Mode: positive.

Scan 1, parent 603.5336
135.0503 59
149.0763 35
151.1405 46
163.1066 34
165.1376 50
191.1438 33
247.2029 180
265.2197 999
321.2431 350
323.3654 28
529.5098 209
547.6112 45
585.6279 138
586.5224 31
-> Ion formula probably C39H71O4+. Much of the strong signal is not assigned to this ion. tR 57.6 min.

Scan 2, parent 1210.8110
619.3688 305
675.4480 519
731.5560 825
745.3778 347
801.3282 815
839.4116 259 C40H60N6NaO12+
856.7675 518
857.5377 999
912.7063 317
913.4727 829 C41H66N10NaO12+
951.7268 340
969.6342 362
1007.7422 279
1193.2433 273
-> Likely formula C61H109N11O12 ([M+Na]+, ion C61H109N11NaO12+). tR 54.6 min.
Ranked candidates for C61H109N11O12 [M+Na]+: Cyclosporin B, CC=CCC(C)C(O)C1C(=O)NC(C)C(=O)N(C)CC(=O)N(C)C(CC(C)C)C(=O)NC(C(C)C)C(=O)N(C)C(CC(C)C)C(=O)NC(C)C(=O)NC(C)C(=O)N(C)C(CC(C)C)C(=O)N(C)C(CC(C)C)C(=O)N(C)C(C(C)C)C(=O)N1C, p=21% | cyclosporin A metabolite M21, CC=CCC(C)C(O)C1C(=O)NC(CC)C(=O)N(C)CC(=O)NC(CC(C)C)C(=O)NC(C(C)C)C(=O)N(C)C(CC(C)C)C(=O)NC(C)C(=O)NC(C)C(=O)N(C)C(CC(C)C)C(=O)N(C)C(CC(C)C)C(=O)N(C)C(C(C)C)C(=O)N1C, p=7% | Cyclosporin E, CC=CCC(C)C(O)C1C(=O)NC(CC)C(=O)N(C)CC(=O)N(C)C(CC(C)C)C(=O)NC(C(C)C)C(=O)N(C)C(CC(C)C)C(=O)NC(C)C(=O)NC(C)C(=O)N(C)C(CC(C)C)C(=O)N(C)C(CC(C)C)C(=O)NC(C(C)C)C(=O)N1C, p=7% | CC=CCC(C)C(O)C1C(=O)NC(CC)C(=O)N(C)CC(=O)N(C)C(C(C)C)C(=O)NC(C(C)C)C(=O)N(C)C(CC(C)C)C(=O)NC(C)C(=O)NC(C)C(=O)N(C)C(CC(C)C)C(=O)N(C)C(CC(C)C)C(=O)N(C)C(C(C)C)C(=O)N1C, p=4% | CC=CCC(C)C(O)C1C(=O)NC(CC)C(=O)N(C)CC(=O)N(C)C(CC(C)C)C(=O)NC(CC)C(=O)N(C)C(CC(C)C)C(=O)NC(C)C(=O)NC(C)C(=O)N(C)C(CC(C)C)C(=O)N(C)C(CC(C)C)C(=O)N(C)C(C(C)C)C(=O)N1C, p=3% | not listed, p=58%

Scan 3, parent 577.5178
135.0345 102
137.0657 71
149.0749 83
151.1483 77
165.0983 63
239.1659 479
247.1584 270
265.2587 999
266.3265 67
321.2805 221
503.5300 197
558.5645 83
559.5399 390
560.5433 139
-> Composition C37H69O4+; not identified further. A better scan would help confirm this. tR 57.4 min.

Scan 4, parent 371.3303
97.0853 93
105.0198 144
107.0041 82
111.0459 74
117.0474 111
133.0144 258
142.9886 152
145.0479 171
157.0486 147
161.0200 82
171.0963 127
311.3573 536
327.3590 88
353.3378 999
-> Ion formula probably C26H43O+. A better scan would help confirm this. Much of the strong signal is not assigned to this ion. tR 54.8 min.

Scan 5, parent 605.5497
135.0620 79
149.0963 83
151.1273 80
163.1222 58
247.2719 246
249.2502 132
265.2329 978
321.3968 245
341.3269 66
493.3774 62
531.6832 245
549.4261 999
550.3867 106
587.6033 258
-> Composition C39H73O4+; not identified further. A better scan would help confirm this. Much of the strong signal is not assigned to this ion. tR 55.1 min.

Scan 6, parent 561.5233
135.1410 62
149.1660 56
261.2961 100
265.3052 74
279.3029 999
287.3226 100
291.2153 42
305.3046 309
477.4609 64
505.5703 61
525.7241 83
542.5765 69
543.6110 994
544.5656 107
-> Ion formula probably C37H69O3+. A better scan would help confirm this. tR 59.0 min.

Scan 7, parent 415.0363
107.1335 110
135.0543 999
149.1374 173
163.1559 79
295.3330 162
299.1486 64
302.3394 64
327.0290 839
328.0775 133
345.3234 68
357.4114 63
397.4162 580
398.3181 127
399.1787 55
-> Reads as inorganic or metal-containing ion. A better scan would help confirm this. tR 56.5 min.

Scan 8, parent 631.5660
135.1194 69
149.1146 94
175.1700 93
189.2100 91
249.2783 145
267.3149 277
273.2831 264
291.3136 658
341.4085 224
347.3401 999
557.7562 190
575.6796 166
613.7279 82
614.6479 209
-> Ion formula probably C41H75O4+. Much of the strong signal is not assigned to this ion. tR 55.3 min.

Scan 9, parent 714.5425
95.0854 38
97.1011 30
109.1011 25
121.1011 32
135.1166 32
149.1323 23
251.2367 33
292.2994 59 C20H38N+
311.2577 32
325.2731 999 C20H37O3+
337.2732 23
339.2889 297 C21H39O3+
376.2604 42 C19H39NO4P+
390.2758 152 C20H41NO4P+
-> Likely formula C40H76NO7P ([M+H]+, ion C40H77NO7P+). tR 58.2 min.

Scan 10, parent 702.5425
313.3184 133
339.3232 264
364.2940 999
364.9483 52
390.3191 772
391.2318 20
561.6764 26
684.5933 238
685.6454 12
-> Composition C39H77NO7P+; not identified further. A better scan would help confirm this. tR 58.8 min.

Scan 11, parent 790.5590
109.1010 23
124.9992 29
146.9816 24
164.0082 26
184.0729 999 C5H15NO4P+
185.0766 364
186.0774 298
187.0805 40
265.2511 19
339.2863 18
605.5487 218 C39H73O4+
627.5323 26
649.5168 59 C36H74O7P+
731.4897 19
-> A weak lead: PS 36:1, C42H80NO10P, [M+H]+. This spectrum alone may not be enough to confirm it. tR 58.8 min.

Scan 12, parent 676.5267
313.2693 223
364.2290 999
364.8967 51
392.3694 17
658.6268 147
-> Ion formula probably C37H75NO7P+. tR 58.7 min.

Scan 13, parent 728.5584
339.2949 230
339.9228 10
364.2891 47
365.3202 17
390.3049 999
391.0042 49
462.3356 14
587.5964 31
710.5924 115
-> A weak lead: PE 36:1, C41H80NO8P, [M+H-H2O]+. A better scan would help confirm this. tR 59.7 min.

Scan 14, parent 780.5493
95.0855 12
109.1014 11
121.1010 12
135.1168 12
146.9817 999 C2H5NaO4P+
184.0732 71
265.2520 16
439.2222 25
465.2377 13
467.2536 25
575.5029 419
597.4855 880
721.4771 246 C39H71NaO8P+
780.5505 99 precursor
-> Likely formula C42H80NO8P ([M+Na]+, ion C42H80NNaO8P+). tR 55.8 min.

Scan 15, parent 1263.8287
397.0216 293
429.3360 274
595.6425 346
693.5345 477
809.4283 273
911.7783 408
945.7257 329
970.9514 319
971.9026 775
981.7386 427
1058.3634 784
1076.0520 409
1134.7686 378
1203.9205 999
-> Ion formula probably C65H119N2O21+. A better scan would help confirm this. tR 56.0 min.

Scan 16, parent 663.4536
439.2031 121 C26H32O4P+
495.2651 999 C30H40O4P+
551.3282 878 C34H48O4P+
607.3904 285 C38H56O4P+
663.4527 30 precursor
-> [M+H]+ of C42H63O4P, probably Tris(2,4-di-tert-butylphenyl)phosphate, CC(C)(C)c1ccc(OP(=O)(Oc2ccc(C(C)(C)C)cc2C(C)(C)C)Oc2ccc(C(C)(C)C)cc2C(C)(C)C)c(C(C)(C)C)c1. tR 59.7 min.
Ranked candidates for C42H63O4P [M+H]+: Tris(2,4-di-tert-butylphenyl)phosphate, CC(C)(C)c1ccc(OP(=O)(Oc2ccc(C(C)(C)C)cc2C(C)(C)C)Oc2ccc(C(C)(C)C)cc2C(C)(C)C)c(C(C)(C)C)c1, p=80% | tris(3,5-ditert-butylphenyl) phosphate, CC(C)(C)c1cc(OP(=O)(Oc2cc(C(C)(C)C)cc(C(C)(C)C)c2)Oc2cc(C(C)(C)C)cc(C(C)(C)C)c2)cc(C(C)(C)C)c1, p=4% | not listed, p=16%

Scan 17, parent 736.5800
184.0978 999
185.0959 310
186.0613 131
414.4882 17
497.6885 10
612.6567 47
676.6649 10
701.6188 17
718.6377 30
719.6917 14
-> Ion formula probably C40H83NO8P+. A better scan would help confirm this. tR 57.0 min.

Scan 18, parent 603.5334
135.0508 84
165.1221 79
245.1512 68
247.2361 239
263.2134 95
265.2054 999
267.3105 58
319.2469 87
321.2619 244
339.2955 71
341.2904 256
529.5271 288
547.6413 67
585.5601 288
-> Ion formula probably C39H71O4+. Much of the strong signal is not assigned to this ion. tR 58.6 min.

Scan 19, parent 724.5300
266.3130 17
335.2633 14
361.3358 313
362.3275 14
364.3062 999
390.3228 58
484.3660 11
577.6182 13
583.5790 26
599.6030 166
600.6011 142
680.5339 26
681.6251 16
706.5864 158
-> Composition C41H75NO7P+; not identified further. A better scan would help confirm this. tR 57.5 min.

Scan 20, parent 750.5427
361.2876 253
363.3822 14
364.2786 185
387.3047 97 C29H39+
388.2875 61
390.2915 999
390.9902 56
609.5950 33
732.6128 202
-> Composition C43H77NO7P+; not identified further. A better scan would help confirm this. tR 57.2 min.

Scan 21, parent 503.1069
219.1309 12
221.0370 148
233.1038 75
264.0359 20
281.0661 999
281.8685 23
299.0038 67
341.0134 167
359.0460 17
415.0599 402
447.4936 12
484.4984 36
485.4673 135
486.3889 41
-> Reads as siloxane background ion. A better scan would help confirm this. tR 56.5 min.

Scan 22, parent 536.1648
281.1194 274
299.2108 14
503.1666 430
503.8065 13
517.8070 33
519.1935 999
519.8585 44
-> Reads as siloxane background ion. A better scan would help confirm this. tR 56.3 min.

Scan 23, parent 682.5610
252.2685 112 C17H34N+
256.2634 22
264.2684 999 C18H34N+
266.2844 11
282.2790 108 C18H36NO+
490.4979 21
502.4980 29
504.5141 45 C34H66NO+
520.5087 41 C34H66NO2+
682.5612 16 precursor
-> Likely the lipid HexCer 34:1;O2 (C40H77NO8, [M+H-H2O]+). tR 54.0 min.

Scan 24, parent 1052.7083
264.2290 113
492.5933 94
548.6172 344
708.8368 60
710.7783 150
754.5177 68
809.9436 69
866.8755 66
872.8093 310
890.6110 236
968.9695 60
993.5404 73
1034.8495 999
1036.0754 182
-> Ion formula probably C54H102NO18+. A better scan would help confirm this. Much of the strong signal is not assigned to this ion. tR 54.8 min.

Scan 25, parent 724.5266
335.2451 185 C20H33NO3+•
362.2472 18
364.2788 23
388.2853 46 C24H38NO3+
390.2777 999
391.0074 47
458.3756 12
583.5231 35
668.4169 22
706.5667 139
707.4298 11
-> Composition C41H75NO7P+; not identified further. A better scan would help confirm this. tR 56.5 min.

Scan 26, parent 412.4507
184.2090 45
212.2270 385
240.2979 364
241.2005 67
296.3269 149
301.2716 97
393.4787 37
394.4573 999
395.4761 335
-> Composition C27H58NO+; not identified further. A better scan would help confirm this. tR 54.8 min.

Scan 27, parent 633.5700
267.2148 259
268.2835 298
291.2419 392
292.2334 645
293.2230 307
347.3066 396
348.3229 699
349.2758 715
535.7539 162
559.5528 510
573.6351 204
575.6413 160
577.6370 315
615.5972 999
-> Formula: undetermined. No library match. tR 55.0 min.

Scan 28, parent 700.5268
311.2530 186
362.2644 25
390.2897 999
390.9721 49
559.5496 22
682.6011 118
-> Ion formula probably C39H75NO7P+. tR 56.7 min.

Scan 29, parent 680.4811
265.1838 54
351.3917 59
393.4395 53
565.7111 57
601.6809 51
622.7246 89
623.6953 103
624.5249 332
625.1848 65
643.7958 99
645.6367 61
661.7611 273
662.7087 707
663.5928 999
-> Ion formula probably C42H67NO4P+. This ion alone may not settle the call. Much of the strong signal is not assigned to this ion. tR 59.7 min.

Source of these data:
Species: Homo sapiens
MS platform: LTQ Orbitrap Velos
Material: primary human airway epithelial cells
Method: lipidomics, positive mode, LC-MS/MS, LTQ Orbitrap Velos
Time: 48 h
Extract: MPLEx chloroform/methanol, lipid phase
Treatment: mock infection
Data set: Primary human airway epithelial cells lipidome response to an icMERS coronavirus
